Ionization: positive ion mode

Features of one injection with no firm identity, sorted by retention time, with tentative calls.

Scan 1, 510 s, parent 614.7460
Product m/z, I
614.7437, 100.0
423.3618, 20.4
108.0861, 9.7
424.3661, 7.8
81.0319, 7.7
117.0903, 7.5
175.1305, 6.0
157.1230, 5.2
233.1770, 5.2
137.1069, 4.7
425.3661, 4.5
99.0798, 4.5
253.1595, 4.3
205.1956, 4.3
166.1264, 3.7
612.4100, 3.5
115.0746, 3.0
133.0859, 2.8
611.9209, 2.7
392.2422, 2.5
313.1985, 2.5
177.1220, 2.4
Fragments with one fitting formula: 157.1230 C9H17O2+, 137.1069 C8H13N2+, 133.0859 C6H13O3+.

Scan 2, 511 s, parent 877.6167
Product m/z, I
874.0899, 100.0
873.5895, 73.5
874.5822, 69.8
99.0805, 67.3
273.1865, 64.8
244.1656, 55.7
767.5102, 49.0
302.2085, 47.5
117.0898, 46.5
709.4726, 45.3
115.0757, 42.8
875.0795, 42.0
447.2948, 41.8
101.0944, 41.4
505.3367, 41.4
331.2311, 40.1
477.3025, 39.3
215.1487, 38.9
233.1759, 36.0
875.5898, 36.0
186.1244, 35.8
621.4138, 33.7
Fragments with one fitting formula: 115.0757 C6H11O2+, 99.0805 C6H11O+.

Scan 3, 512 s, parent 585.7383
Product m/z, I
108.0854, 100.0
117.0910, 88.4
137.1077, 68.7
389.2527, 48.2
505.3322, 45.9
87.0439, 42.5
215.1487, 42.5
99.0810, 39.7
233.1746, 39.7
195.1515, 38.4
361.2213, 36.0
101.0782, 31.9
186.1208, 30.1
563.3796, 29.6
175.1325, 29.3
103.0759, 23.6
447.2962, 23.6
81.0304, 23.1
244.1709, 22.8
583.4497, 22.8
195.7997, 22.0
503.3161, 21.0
Fragments with one fitting formula: 137.1077 C8H13N2+, 117.0910 C6H13O2+, 87.0439 C4H7O2+.

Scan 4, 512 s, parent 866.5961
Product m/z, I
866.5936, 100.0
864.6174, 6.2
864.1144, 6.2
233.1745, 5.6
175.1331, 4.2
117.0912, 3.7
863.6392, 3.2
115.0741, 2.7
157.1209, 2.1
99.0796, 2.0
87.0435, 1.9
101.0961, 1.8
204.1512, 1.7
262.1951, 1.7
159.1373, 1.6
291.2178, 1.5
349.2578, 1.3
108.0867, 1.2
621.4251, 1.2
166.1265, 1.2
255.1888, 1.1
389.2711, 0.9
Fragments with one fitting formula: 117.0912 C6H13O2+, 101.0961 C6H13O+, 87.0435 C4H7O2+.

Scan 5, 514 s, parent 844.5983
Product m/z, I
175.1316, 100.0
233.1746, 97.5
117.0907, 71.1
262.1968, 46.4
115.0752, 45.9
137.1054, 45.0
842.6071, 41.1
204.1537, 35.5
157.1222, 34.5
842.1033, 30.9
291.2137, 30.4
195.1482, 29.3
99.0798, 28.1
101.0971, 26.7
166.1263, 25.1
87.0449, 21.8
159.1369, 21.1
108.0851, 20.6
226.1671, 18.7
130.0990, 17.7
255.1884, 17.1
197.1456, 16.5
Fragments with one fitting formula: 157.1222 C9H17O2+, 115.0752 C6H11O2+.

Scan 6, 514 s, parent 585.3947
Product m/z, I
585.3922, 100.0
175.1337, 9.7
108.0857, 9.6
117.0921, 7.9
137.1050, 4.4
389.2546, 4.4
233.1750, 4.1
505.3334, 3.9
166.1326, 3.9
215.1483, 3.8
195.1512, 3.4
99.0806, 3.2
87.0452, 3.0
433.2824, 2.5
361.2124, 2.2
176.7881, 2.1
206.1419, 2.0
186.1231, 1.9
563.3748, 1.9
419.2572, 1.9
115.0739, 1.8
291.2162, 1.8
Fragments with one fitting formula: 99.0806 C6H11O+.

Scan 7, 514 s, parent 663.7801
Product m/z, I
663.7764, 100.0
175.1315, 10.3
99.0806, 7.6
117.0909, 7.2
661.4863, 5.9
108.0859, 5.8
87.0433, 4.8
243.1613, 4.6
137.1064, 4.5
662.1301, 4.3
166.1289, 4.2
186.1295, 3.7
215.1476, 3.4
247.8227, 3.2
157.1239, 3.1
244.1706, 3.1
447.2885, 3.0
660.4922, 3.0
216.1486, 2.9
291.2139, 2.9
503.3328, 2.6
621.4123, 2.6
Fragments with one fitting formula: 117.0909 C6H13O2+, 99.0806 C6H11O+, 87.0433 C4H7O2+.

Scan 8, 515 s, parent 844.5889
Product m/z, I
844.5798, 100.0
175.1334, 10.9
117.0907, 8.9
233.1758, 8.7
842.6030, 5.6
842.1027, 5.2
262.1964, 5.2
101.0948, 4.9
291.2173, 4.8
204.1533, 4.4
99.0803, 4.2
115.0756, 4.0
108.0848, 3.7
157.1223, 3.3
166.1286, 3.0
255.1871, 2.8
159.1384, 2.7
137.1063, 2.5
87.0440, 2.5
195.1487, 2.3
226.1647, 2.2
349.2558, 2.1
Fragments with one fitting formula: 157.1223 C9H17O2+, 115.0756 C6H11O2+, 99.0803 C6H11O+.
